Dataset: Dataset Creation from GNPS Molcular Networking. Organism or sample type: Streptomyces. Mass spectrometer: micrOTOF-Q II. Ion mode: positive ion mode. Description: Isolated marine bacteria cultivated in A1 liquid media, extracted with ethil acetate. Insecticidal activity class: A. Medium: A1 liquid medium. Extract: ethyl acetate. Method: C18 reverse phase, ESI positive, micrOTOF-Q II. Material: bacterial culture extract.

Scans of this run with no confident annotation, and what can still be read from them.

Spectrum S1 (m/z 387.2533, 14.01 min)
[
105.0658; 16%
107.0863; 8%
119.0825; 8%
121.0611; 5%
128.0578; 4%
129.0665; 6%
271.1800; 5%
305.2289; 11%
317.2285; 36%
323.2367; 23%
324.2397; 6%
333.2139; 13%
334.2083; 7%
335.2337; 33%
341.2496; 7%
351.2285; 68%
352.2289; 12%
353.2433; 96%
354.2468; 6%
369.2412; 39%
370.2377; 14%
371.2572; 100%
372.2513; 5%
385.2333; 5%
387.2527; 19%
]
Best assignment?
Likely formula C24H34O4 ([M+H]+, ion C24H35O4+).

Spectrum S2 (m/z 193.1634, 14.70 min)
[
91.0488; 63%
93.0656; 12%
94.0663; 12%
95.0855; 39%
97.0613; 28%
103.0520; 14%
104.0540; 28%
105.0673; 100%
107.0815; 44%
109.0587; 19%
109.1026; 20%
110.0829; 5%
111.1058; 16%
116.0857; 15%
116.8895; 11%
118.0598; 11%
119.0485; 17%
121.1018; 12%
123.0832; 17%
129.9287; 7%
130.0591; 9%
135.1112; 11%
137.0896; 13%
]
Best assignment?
No confident match or formula.

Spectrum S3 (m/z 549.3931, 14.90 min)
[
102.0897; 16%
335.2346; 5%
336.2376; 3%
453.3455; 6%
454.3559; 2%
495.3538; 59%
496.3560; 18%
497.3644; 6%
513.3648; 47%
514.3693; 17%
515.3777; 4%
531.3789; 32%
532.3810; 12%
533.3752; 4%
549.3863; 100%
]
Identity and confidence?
Tentative composition C31H53N2O6+. (p = 0.68).
Assigned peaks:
  102.0897 = C5H12NO+
  335.2346 = C19H31N2O3+
  336.2376 = C16H34NO6+
  453.3455 = C29H45N2O2+ loss of C2H8O4
  495.3538 = C31H47N2O3+ loss of 3 H2O
  513.3648 = C31H49N2O4+ loss of 2 H2O
  531.3789 = C31H51N2O5+ loss of H2O
  549.3863 = C31H53N2O6+ (precursor)
